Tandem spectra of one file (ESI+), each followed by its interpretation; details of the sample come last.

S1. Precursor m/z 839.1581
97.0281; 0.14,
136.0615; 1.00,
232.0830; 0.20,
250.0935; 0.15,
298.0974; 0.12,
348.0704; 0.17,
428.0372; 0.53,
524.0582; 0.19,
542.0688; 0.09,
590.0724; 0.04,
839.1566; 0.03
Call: Low-mass fragments fit 136.0615 C5H6N5+, 97.0281 C5H5O2+. Possible markers: 136.0615 (protonated adenine). No formula scored well. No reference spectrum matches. tR 119 s.

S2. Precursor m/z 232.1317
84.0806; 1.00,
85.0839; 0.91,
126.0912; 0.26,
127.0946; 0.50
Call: Low-mass fragments fit 126.0912 C7H12NO+, 84.0806 C5H10N+. Possible markers: 84.0806 (lysine or pipecolate immonium). No formula scored well. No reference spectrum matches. tR 103 s.

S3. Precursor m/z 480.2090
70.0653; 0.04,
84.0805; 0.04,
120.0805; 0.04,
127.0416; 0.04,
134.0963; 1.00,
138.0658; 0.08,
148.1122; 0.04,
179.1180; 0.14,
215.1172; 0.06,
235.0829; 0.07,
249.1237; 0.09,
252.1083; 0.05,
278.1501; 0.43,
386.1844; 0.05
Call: Low-mass fragments fit 138.0658 C6H8N3O+, 134.0963 C9H12N+. Ranked ion formulas (unconfirmed): C21H30N5O8+ (score 0.10, explains 86%). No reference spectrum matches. tR 112 s.

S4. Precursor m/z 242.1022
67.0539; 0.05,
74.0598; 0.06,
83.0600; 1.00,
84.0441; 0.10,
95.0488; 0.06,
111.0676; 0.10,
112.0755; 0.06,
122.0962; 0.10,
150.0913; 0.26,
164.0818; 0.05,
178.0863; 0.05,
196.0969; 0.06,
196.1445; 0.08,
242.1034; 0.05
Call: Best ion formula, uncertain: C11H16NO5+. Much of the strong signal is not assigned to this ion. tR 112 s.

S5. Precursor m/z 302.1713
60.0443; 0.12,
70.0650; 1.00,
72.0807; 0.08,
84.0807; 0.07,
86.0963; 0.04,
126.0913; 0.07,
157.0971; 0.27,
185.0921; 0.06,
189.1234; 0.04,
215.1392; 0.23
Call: [M+H]+ of C13H23N3O5; probably Ser-Pro-Val, CC(C)C(NC(=O)C1CCCN1C(=O)C(N)CO)C(=O)O or a near isomer. tR 106 s.
Fragment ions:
  m/z 60.0443 C2H6NO+
  m/z 70.0650 C4H8N+
  m/z 72.0807 C4H10N+
  m/z 84.0807 C5H10N+
  m/z 86.0963 C5H12N+
  m/z 126.0913 C7H12NO+
  m/z 157.0971 C7H13N2O2+
  m/z 185.0921 C8H13N2O3+
  m/z 215.1392 C10H19N2O3+ (loss of C3H5NO2)
Candidates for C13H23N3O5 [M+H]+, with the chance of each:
  Ser-Pro-Val, CC(C)C(NC(=O)C1CCCN1C(=O)C(N)CO)C(=O)O: 73%
  not listed: 27%

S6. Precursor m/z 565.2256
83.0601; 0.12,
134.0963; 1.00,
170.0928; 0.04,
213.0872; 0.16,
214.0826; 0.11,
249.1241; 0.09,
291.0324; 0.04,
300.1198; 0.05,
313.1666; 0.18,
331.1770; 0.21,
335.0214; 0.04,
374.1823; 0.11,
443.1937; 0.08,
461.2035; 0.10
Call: Low-mass fragments fit 134.0963 C9H12N+, 83.0601 C4H7N2+. No formula scored well. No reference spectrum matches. tR 104 s.

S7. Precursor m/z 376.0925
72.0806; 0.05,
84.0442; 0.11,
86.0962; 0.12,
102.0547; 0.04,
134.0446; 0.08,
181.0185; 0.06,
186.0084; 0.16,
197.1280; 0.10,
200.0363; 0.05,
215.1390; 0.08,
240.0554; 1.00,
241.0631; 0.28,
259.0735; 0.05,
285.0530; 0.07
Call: Reads as iron adduct ion (FeC13H24N2O7+). tR 101 s.

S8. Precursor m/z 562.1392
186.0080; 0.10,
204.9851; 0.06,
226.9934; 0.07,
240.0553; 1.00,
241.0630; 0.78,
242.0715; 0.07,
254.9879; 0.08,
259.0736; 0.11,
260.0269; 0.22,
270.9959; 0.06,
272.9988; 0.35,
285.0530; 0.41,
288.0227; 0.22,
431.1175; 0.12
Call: No formula scored well. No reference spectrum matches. tR 103 s.

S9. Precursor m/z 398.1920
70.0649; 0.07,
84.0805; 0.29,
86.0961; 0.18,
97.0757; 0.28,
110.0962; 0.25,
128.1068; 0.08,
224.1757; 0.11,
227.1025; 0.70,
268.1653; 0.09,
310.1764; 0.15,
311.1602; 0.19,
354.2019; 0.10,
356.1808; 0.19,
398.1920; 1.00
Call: Ion C18H28N3O7+, likely [M+H]+ of C18H27N3O7; structure open. tR 113 s.
Fragment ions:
  m/z 70.0649 C4H8N+
  m/z 84.0805 C5H10N+
  m/z 86.0961 C5H12N+
  m/z 97.0757 C5H9N2+
  m/z 110.0962 C7H12N+
  m/z 128.1068 C7H14NO+
  m/z 224.1757 C12H22N3O+
  m/z 227.1025 C10H15N2O4+
  m/z 268.1653 C13H22N3O3+
  m/z 310.1764 C15H24N3O4+ (loss of C3H4O3)
  m/z 311.1602 C15H23N2O5+ (loss of C3H5NO2)
  m/z 354.2019 C17H28N3O5+ (loss of CO2)
  m/z 356.1808 C16H26N3O6+ (loss of C2H2O)
  m/z 398.1920 precursor

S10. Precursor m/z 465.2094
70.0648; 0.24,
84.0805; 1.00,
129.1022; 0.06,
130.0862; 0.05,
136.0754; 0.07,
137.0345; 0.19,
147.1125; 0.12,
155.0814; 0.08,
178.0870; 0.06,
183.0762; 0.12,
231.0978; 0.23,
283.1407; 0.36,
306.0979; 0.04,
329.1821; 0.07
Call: Low-mass fragments fit 155.0814 C7H11N2O2+, 147.1125 C6H15N2O2+, 136.0754 C8H10NO+, 130.0862 C6H12NO2+, 129.1022 C6H13N2O+, 84.0805 C5H10N+, 70.0648 C4H8N+. Possible markers: 84.0805 (lysine or pipecolate immonium), 70.0648 (proline immonium). Ranked ion formulas (unconfirmed): C20H29N6O7+ (score 0.19, explains 94%). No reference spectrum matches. tR 116 s.

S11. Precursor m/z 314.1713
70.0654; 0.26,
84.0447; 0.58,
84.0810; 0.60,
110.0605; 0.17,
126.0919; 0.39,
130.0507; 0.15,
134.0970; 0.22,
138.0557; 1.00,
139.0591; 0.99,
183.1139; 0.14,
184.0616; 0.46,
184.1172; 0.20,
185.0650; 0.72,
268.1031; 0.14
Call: Low-mass fragments fit 110.0605 C6H8NO+, 84.0810 C5H10N+, 84.0447 C4H6NO+, 70.0654 C4H8N+. Possible markers: 84.0810 (lysine or pipecolate immonium), 84.0447 (glutamate or glutamine fragment), 70.0654 (proline immonium). No formula scored well. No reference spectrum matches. tR 107 s.

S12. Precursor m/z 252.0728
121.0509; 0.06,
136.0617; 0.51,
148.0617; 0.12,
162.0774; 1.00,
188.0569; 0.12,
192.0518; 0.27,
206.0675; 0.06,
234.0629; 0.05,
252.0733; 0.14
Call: [M+H]+ of C9H9N5O4, probably 2-(9H-purin-6-ylamino)butanedioic acid, O=C(O)CC(Nc1ncnc2[nH]cnc12)C(=O)O. tR 107 s.
Fragment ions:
  m/z 121.0509 C5H5N4+ from *c1ncnc2[nH]cnc12
  m/z 136.0617 C5H6N5+ protonated adenine
  m/z 148.0617 C6H6N5+
  m/z 162.0774 C7H8N5+ (loss of C2H2O4)
  m/z 188.0569 C8H6N5O+ (loss of CH2O2 + H2O)
  m/z 192.0518 C7H6N5O2+ from *C(Nc1ncnc2[nH]cnc12)C(=O)O
  m/z 206.0675 C8H8N5O2+ (loss of CH2O2)
  m/z 252.0733 precursor
Candidates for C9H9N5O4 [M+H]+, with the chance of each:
  2-(9H-purin-6-ylamino)butanedioic acid, O=C(O)CC(Nc1ncnc2[nH]cnc12)C(=O)O: 71%
  not listed: 29%

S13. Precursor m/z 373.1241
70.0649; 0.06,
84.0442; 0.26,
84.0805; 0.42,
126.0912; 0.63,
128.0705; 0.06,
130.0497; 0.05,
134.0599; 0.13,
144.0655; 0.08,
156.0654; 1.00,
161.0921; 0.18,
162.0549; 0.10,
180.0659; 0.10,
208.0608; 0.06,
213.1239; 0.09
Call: Best ion formula, uncertain: C15H21N2O9+. tR 108 s.
Fragment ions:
  m/z 70.0649 C4H8N+
  m/z 84.0442 C4H6NO+
  m/z 84.0805 C5H10N+
  m/z 126.0912 C7H12NO+
  m/z 128.0705 C6H10NO2+
  m/z 130.0497 C5H8NO3+
  m/z 134.0599 C8H8NO+
  m/z 144.0655 C6H10NO3+
  m/z 156.0654 C7H10NO3+
  m/z 161.0921 C6H13N2O3+
  m/z 162.0549 C9H8NO2+
  m/z 180.0659 C9H10NO3+
  m/z 208.0608 C10H10NO4+
  m/z 213.1239 C10H17N2O3+

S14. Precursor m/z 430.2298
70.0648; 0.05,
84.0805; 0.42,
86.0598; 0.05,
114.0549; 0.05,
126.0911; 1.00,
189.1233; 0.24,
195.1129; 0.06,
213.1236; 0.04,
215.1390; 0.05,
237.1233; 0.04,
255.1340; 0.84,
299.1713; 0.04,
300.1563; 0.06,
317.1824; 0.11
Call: Best ion formula, uncertain: C18H32N5O7+. tR 120 s.
Fragment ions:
  m/z 70.0648 C4H8N+
  m/z 84.0805 C5H10N+
  m/z 86.0598 C4H8NO+
  m/z 114.0549 C5H8NO2+
  m/z 126.0911 C7H12NO+
  m/z 189.1233 C8H17N2O3+
  m/z 195.1129 C10H15N2O2+
  m/z 213.1236 C10H17N2O3+
  m/z 215.1390 C10H19N2O3+
  m/z 237.1233 C12H17N2O3+
  m/z 255.1340 C12H19N2O4+
  m/z 317.1824 C13H25N4O5+

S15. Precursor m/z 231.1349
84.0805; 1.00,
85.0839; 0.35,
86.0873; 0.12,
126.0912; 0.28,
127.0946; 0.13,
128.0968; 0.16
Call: [M+H]+ of C10H18N2O4, probably N,N'-Diacetyl-lysine, CC(=O)NCCCCC(NC(C)=O)C(=O)O. tR 102 s.
Fragment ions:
  m/z 84.0805 C5H10N+
  m/z 126.0912 C7H12NO+
Candidates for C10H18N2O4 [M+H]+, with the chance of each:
  N,N'-Diacetyl-lysine, CC(=O)NCCCCC(NC(C)=O)C(=O)O: 75%
  not listed: 25%

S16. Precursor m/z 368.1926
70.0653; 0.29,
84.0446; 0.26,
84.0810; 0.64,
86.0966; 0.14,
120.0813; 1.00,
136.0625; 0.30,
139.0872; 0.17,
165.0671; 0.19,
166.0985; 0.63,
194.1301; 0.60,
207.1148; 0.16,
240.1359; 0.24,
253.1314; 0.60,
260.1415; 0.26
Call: Low-mass fragments fit 86.0966 C5H12N+, 84.0810 C5H10N+, 84.0446 C4H6NO+, 70.0653 C4H8N+. Possible markers: 84.0810 (lysine or pipecolate immonium), 84.0446 (glutamate or glutamine fragment), 70.0653 (proline immonium). No formula scored well. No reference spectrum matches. tR 113 s.

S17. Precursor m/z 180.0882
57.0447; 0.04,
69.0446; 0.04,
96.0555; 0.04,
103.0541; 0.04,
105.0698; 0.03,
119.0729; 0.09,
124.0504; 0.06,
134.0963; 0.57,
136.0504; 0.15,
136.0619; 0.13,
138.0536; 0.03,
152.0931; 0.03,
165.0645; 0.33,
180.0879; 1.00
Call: Low-mass fragments fit 152.0931 C6H10N5+, 136.0619 C5H6N5+, 134.0963 C9H12N+, 124.0504 C5H6N3O+, 103.0541 C8H7+, 96.0555 C4H6N3+, 69.0446 C3H5N2+, 57.0447 C2H5N2+. Possible markers: 136.0619 (protonated adenine). No formula scored well. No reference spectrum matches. tR 115 s.

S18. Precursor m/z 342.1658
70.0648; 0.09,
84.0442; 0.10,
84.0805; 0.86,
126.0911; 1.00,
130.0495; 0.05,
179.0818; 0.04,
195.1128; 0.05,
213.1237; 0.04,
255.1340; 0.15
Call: Best ion formula, uncertain: C15H24N3O6+. tR 105 s.
Fragment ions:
  m/z 70.0648 C4H8N+
  m/z 84.0442 C4H6NO+
  m/z 84.0805 C5H10N+
  m/z 126.0911 C7H12NO+
  m/z 130.0495 C5H8NO3+
  m/z 195.1128 C10H15N2O2+
  m/z 255.1340 C12H19N2O4+ (loss of C3H5NO2)

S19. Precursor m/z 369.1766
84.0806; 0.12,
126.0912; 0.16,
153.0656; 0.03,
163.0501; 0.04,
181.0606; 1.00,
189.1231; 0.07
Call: Ion C16H25N4O6+, likely [M+H]+ of C16H24N4O6; structure open. This ion alone may not settle the call. tR 120 s.
Fragment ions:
  m/z 84.0806 C5H10N+
  m/z 126.0912 C7H12NO+
  m/z 163.0501 C8H7N2O2+
  m/z 181.0606 C8H9N2O3+
  m/z 189.1231 C8H17N2O3+

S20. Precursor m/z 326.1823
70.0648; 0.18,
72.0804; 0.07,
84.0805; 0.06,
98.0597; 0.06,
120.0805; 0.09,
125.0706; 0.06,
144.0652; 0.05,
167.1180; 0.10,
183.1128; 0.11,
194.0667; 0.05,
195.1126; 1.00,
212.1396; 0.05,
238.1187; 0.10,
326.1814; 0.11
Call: Ion C14H24N5O4+, likely [M+H]+ of C14H23N5O4; structure open. Class: Carboxylic acids and derivatives. tR 110 s.
Fragment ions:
  m/z 70.0648 C4H8N+
  m/z 72.0804 C4H10N+
  m/z 84.0805 C5H10N+
  m/z 98.0597 C5H8NO+
  m/z 120.0805 C8H10N+
  m/z 125.0706 C6H9N2O+
  m/z 144.0652 C6H10NO3+
  m/z 167.1180 C9H15N2O+
  m/z 183.1128 C9H15N2O2+
  m/z 194.0667 C7H8N5O2+
  m/z 195.1126 C10H15N2O2+
  m/z 212.1396 C10H18N3O2+
  m/z 238.1187 C11H16N3O3+ (loss of C3H8N2O)
  m/z 326.1814 precursor

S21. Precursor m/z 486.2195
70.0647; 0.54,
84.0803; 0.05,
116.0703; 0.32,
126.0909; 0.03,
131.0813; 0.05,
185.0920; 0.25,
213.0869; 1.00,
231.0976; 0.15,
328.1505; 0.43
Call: Low-mass fragments fit 131.0813 C5H11N2O2+, 116.0703 C5H10NO2+, 84.0803 C5H10N+, 70.0647 C4H8N+. Possible markers: 70.0647 (proline immonium). Ranked ion formulas (unconfirmed): C20H32N5O9+ (score 0.17, explains 100%). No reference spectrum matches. tR 114 s.

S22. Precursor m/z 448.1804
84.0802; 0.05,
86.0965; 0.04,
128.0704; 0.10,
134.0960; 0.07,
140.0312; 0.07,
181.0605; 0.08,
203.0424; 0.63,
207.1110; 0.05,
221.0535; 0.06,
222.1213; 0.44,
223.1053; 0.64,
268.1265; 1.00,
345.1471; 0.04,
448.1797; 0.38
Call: Low-mass fragments fit 134.0960 C9H12N+, 128.0704 C6H10NO2+. No formula scored well. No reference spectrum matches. tR 110 s.

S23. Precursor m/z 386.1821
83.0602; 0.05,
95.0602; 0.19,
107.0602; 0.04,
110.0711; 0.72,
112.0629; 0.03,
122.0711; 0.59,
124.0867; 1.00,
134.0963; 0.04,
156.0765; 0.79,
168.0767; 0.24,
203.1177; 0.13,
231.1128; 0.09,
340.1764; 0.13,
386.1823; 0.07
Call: Best ion formula, uncertain: C19H24N5O4+. tR 112 s.
Fragment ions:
  m/z 83.0602 C4H7N2+
  m/z 95.0602 C5H7N2+
  m/z 110.0711 C5H8N3+
  m/z 122.0711 C6H8N3+
  m/z 124.0867 C6H10N3+
  m/z 134.0963 C9H12N+
  m/z 156.0765 C6H10N3O2+
  m/z 168.0767 C7H10N3O2+
  m/z 203.1177 C12H15N2O+
  m/z 231.1128 C13H15N2O2+
  m/z 340.1764 C18H22N5O2+ (loss of CH2O2)
  m/z 386.1823 precursor

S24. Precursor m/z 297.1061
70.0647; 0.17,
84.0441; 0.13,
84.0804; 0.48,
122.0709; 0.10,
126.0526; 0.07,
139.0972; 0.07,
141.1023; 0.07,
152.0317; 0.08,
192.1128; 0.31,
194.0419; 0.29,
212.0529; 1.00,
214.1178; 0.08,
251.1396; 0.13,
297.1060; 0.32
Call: Ion C11H18N2NaO6+, likely [M+Na]+ of C11H18N2O6; structure open. tR 116 s.
Fragment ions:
  m/z 70.0647 C4H8N+
  m/z 84.0441 C4H6NO+
  m/z 84.0804 C5H10N+
  m/z 126.0526 C4H9NNaO2+
  m/z 141.1023 C7H13N2O+
  m/z 152.0317 C5H7NNaO3+
  m/z 194.0419 C7H9NNaO4+
  m/z 212.0529 C7H11NNaO5+ (loss of C4H7NO)
  m/z 297.1060 precursor
Candidates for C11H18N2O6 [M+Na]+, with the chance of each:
  CCC(NC(=O)C(CCC(=O)O)NC(C)=O)C(=O)O (in silico): 9%
  CCC(NC(=O)CCC(NC(C)=O)C(=O)O)C(=O)O (in silico): 3%
  not listed: 88%

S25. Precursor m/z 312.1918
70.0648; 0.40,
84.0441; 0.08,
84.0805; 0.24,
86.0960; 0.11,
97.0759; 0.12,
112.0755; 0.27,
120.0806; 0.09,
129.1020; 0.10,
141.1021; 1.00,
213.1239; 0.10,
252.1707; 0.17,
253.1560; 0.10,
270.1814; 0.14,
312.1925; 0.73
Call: Ion C15H26N3O4+, likely [M+H]+ of C15H25N3O4; structure open. tR 101 s.
Fragment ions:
  m/z 70.0648 C4H8N+
  m/z 84.0441 C4H6NO+
  m/z 84.0805 C5H10N+
  m/z 86.0960 C5H12N+
  m/z 97.0759 C5H9N2+
  m/z 112.0755 C6H10NO+
  m/z 120.0806 C8H10N+
  m/z 129.1020 C6H13N2O+
  m/z 141.1021 C7H13N2O+
  m/z 213.1239 C10H17N2O3+ (loss of C5H9NO)
  m/z 252.1707 C13H22N3O2+ (loss of C2H4O2)
  m/z 270.1814 C13H24N3O3+ (loss of C2H2O)
  m/z 312.1925 precursor
Candidates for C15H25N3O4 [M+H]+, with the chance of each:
  Val-pro-pro, CC(C)C(N)C(=O)N1CCCC1C(=O)N1CCCC1C(=O)O: 22%
  CC(=O)N1CCN(CC2OCC(NC(=O)C3CC3)C2O)CC1: 4%
  not listed: 74%

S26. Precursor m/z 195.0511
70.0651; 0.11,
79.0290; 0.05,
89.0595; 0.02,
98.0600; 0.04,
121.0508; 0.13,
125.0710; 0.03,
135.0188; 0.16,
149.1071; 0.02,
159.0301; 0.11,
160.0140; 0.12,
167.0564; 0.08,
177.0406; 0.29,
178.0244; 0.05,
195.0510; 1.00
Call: Tentatively Nc1nc2[nH]cc(C(=O)O)c2c(=O)[nH]1 (C7H6N4O3, [M+H]+). tR 115 s.
Fragment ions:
  m/z 79.0290 C4H3N2+
  m/z 121.0508 C5H5N4+ (loss of C2H2O3)
  m/z 167.0564 C6H7N4O2+ (loss of CO)
  m/z 177.0406 C7H5N4O2+ (loss of H2O)
  m/z 178.0244 C7H4N3O3+ (loss of NH3)
  m/z 195.0510 precursor
Candidates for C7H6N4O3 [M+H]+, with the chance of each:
  Nc1nc2[nH]cc(C(=O)O)c2c(=O)[nH]1: 60%
  Nc1nc2c(C(=O)O)c[nH]c2c(=O)[nH]1: 5%
  not listed: 35%

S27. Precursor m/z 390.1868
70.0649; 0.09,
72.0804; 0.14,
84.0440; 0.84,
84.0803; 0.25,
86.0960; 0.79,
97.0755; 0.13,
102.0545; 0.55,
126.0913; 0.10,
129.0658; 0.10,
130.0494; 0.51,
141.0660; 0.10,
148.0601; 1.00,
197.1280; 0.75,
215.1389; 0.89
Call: Tentatively Glu-Leu-Glu, CC(C)CC(NC(=O)C(N)CCC(=O)O)C(=O)NC(CCC(=O)O)C(=O)O or a related isomer (C16H27N3O8, [M+H]+). tR 112 s.
Fragment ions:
  m/z 70.0649 C4H8N+
  m/z 72.0804 C4H10N+
  m/z 84.0440 C4H6NO+
  m/z 84.0803 C5H10N+
  m/z 86.0960 C5H12N+
  m/z 97.0755 C5H9N2+
  m/z 102.0545 C4H8NO2+
  m/z 126.0913 C7H12NO+
  m/z 129.0658 C5H9N2O2+
  m/z 130.0494 C5H8NO3+
  m/z 141.0660 C6H9N2O2+
  m/z 148.0601 C5H10NO4+
  m/z 197.1280 C10H17N2O2+
  m/z 215.1389 C10H19N2O3+
Candidates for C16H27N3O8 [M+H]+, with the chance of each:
  Glu-Leu-Glu, CC(C)CC(NC(=O)C(N)CCC(=O)O)C(=O)NC(CCC(=O)O)C(=O)O: 61%
  Glu-Ile-Glu, CCC(C)C(NC(=O)C(N)CCC(=O)O)C(=O)NC(CCC(=O)O)C(=O)O: 4%
  not listed: 35%

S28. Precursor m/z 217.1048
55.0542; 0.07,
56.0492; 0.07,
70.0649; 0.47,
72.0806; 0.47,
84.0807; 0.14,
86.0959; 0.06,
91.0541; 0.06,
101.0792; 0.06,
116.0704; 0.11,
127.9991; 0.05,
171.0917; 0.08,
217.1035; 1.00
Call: Low-mass fragments fit 91.0541 C7H7+, 86.0959 C5H12N+, 84.0807 C5H10N+, 72.0806 C4H10N+, 70.0649 C4H8N+, 56.0492 C3H6N+, 55.0542 C4H7+. Possible markers: 84.0807 (lysine or pipecolate immonium), 70.0649 (proline immonium). No formula scored well. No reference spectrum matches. tR 118 s.

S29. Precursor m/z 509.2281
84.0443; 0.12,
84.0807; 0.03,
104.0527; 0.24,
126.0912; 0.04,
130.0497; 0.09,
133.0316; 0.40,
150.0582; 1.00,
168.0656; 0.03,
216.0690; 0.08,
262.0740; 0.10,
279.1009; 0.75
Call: Low-mass fragments fit 130.0497 C5H8NO3+, 84.0443 C4H6NO+. No formula scored well. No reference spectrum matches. tR 103 s.

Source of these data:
Sample origin: Amycolatopsis japonicum
Mass spectrometer: Orbitrap ID-X
Preparation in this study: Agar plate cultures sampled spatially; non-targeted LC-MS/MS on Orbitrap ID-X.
Genotype: EDDS gene deletion mutant
Setting: agar plate
Dataset: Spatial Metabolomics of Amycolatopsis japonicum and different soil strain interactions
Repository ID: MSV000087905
